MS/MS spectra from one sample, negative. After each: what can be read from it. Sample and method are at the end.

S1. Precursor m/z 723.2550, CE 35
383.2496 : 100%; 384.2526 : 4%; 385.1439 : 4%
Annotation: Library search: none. Tentative formulas, best first: C40H39N2O11-, score 0.26. Elutes at 1259 s.

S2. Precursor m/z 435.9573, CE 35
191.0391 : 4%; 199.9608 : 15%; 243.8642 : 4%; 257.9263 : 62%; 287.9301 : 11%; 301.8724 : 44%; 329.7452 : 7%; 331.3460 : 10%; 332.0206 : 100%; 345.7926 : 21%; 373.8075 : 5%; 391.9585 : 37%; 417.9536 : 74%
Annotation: Likely inorganic or metal-containing ion. Elutes at 1215 s.

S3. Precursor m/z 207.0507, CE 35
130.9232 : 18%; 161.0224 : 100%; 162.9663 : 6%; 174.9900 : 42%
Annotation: Ion formula probably C7H11O7-. Much of the strong signal is not assigned to this ion. The spectrum may be mixed. Elutes at 1195 s.

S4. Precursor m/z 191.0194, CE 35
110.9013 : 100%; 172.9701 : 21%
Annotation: Likely inorganic or metal-containing ion. The spectrum may be mixed. Elutes at 1210 s.

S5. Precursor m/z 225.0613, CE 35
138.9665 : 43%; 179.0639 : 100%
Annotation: Ion formula probably C7H13O8-. This scan alone may not settle the call. Much of the strong signal is not assigned to this ion. Elutes at 1196 s.

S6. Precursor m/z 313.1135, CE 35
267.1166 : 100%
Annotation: Ion formula probably C11H21O10-. Another ion of the same compound would help confirm this. Much of the strong signal is not assigned to this ion. Elutes at 1268 s.

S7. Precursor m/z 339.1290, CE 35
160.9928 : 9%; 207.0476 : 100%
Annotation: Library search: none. Tentative formulas, best first: C18H19N4OS-, score 0.32. Elutes at 1202 s.

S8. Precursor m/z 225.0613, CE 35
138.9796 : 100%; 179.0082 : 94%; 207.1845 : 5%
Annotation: Composition C7H13O8-; not identified further. This scan alone may not settle the call. Much of the strong signal is not assigned to this ion. The spectrum may be mixed. Elutes at 1232 s.

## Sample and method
Listed for the study as a whole: Petroselinum crispum, blank sample
Acquired on: LTQ-FT (Thermo Fisher Scientific)
Run details: cultivar: Paramount; organism: Petroselinum crispum; treatment: cultivation shelf grown, 34S labeled; tissue: shoot
Data set: LC-MS analysis of parsley
